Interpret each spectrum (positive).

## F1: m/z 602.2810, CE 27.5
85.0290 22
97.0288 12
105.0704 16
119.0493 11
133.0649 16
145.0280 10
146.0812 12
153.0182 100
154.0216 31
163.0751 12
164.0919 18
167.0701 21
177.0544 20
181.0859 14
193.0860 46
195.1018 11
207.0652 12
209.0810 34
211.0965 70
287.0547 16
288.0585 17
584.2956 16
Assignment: Tentative composition C28H44NO13+.
Chance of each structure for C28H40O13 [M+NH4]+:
- COc1cc(CC(CO)C(COC2OC(CO)C(O)C(O)C2O)Cc2cc(OC)c(O)c(OC)c2)cc(OC)c1O (0.14)
- none of these (0.86)

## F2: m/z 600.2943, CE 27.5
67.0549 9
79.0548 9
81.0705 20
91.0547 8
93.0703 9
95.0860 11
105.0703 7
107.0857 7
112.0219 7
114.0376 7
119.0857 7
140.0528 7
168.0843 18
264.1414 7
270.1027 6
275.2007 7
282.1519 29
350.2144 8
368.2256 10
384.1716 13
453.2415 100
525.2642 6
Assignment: Small ions: 119.0857 C9H11+, 105.0703 C8H9+, 95.0860 C7H11+, 93.0703 C7H9+, 91.0547 C7H7+. Candidate ion formulas, none certain: C28H46N3O9S+ 0.28. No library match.

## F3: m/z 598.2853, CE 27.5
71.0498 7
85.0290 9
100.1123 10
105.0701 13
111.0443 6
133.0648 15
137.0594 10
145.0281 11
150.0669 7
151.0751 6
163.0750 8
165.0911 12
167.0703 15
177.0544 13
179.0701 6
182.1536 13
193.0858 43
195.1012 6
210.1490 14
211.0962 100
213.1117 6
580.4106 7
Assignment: Tentative composition C29H44NO12+.

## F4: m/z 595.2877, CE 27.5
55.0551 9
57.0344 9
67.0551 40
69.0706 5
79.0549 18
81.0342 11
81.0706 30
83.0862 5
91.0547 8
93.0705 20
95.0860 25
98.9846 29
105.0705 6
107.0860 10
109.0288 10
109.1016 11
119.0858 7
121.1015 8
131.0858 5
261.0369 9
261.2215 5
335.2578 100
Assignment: Likely the lipid LPI 18:3 (C27H47O12P, [M+H]+).

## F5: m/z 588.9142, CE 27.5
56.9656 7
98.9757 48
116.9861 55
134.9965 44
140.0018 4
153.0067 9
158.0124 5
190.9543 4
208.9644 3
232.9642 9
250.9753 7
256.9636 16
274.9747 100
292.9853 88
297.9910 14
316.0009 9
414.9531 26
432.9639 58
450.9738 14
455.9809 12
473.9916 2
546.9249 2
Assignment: Reads as inorganic or metal-containing ion.

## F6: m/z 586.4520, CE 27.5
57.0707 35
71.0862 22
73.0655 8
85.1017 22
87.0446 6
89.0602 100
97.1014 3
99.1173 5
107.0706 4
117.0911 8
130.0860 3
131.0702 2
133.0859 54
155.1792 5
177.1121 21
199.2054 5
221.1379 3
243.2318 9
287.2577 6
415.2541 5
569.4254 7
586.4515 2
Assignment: Tentatively CCCCCCCCCCCOCCOCCOCCOCCOCCOCCOCCOCCOCCO or a related isomer (C29H60O10, [M+NH4]+). Likely class: Organooxygen compounds.
Chance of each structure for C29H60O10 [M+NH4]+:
- CCCCCCCCCCCOCCOCCOCCOCCOCCOCCOCCOCCOCCO (0.62)
- none of these (0.38)

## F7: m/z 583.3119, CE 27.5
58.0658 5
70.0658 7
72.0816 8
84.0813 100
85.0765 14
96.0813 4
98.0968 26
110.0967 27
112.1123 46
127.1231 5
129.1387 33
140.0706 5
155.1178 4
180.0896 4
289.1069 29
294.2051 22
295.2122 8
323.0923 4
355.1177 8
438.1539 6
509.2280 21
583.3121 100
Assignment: Small ions: 129.1387 C7H17N2+, 112.1123 C7H14N+, 110.0967 C7H12N+, 98.0968 C6H12N+, 84.0813 C5H10N+. Candidate ion formulas, none certain: C31H43N4O7+ 0.27. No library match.

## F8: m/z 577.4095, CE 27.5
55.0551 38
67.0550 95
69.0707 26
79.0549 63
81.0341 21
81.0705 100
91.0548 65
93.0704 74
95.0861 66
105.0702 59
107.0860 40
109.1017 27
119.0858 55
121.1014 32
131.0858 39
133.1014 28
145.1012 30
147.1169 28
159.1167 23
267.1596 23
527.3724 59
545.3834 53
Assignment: Mass differences fit CH4O to 545.3834. Ion C34H57O7+, likely [M+H]+ of C34H56O7; structure open.

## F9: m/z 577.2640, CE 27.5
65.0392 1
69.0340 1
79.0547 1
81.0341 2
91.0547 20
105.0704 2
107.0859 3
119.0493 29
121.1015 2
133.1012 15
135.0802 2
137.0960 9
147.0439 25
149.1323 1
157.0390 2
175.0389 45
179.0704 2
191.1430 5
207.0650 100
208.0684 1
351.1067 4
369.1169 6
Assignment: Ion C30H41O11+, likely [M+H]+ of C30H40O11; structure open.

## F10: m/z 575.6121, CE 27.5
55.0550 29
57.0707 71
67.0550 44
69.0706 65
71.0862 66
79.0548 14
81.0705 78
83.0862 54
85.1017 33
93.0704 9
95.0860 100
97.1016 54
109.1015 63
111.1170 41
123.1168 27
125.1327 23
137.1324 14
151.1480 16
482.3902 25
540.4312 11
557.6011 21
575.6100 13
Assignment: Mass differences fit H2O to 557.6011. Tentative composition C40H79O+.

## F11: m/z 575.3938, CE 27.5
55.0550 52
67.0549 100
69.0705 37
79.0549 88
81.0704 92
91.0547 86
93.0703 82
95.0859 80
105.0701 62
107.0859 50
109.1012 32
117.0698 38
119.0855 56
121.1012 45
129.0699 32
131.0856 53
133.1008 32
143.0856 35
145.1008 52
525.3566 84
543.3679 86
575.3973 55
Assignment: Mass differences fit CH4O to 543.3679. Ion C34H55O7+, likely [M+H]+ of C34H54O7; structure open.

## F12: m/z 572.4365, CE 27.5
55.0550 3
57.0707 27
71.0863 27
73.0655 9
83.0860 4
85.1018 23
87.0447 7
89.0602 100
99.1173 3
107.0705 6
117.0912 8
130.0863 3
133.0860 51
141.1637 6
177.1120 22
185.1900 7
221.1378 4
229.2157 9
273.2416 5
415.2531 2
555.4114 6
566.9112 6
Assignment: Tentatively CCCCCCCCCCOCCOCCOCCOCCOCCOCCOCCOCCOCCO or a related isomer (C28H58O10, [M+NH4]+).
Chance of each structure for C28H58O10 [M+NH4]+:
- CCCCCCCCCCOCCOCCOCCOCCOCCOCCOCCOCCOCCO (0.53)
- CC(C)CCCCCCCOCCOCCOCCOCCOCCOCCOCCOCCOCCO (0.04)
- none of these (0.43)

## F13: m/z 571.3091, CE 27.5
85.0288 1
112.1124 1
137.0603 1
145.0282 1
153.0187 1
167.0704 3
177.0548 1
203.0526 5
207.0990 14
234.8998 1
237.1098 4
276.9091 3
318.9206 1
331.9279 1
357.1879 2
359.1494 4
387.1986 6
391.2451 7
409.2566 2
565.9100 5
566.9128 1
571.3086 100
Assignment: Mass differences fit C6H10O5 to 409.2566, C6H12O6 to 391.2451. Tentative composition C27H48NaO11+.

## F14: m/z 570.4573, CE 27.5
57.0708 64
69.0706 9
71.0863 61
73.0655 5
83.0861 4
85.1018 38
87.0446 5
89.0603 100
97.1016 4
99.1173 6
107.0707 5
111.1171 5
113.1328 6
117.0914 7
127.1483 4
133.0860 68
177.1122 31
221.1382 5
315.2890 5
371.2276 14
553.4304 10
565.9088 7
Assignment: Mass differences fit NH3 to 553.4304. Tentatively CCCCCCCCCCCCCOCCOCCOCCOCCOCCOCCOCCOCCO or a related isomer (C29H60O9, [M+NH4]+). Likely class: Organooxygen compounds.
Chance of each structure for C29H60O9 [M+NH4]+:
- CCCCCCCCCCCCCOCCOCCOCCOCCOCCOCCOCCOCCO (0.41)
- CC(C)CCCCCCCCCCOCCOCCOCCOCCOCCOCCOCCOCCO (0.10)
- none of these (0.49)

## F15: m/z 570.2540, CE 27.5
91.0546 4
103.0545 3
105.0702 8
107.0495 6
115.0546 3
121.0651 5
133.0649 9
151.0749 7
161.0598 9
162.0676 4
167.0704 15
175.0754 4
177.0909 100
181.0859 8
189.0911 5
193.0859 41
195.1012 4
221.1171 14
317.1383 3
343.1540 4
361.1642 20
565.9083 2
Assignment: Tentatively COc1cc(C2Oc3c(OC)cc(CCCO)cc3C2COC2OC(CO)C(O)C(O)C2O)cc(OC)c1O or a related isomer (C27H36O12, [M+NH4]+). Likely class: 2-arylbenzofuran flavonoids.
Chance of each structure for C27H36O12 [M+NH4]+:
- COc1cc(C2Oc3c(OC)cc(CCCO)cc3C2COC2OC(CO)C(O)C(O)C2O)cc(OC)c1O (0.25)
- none of these (0.75)
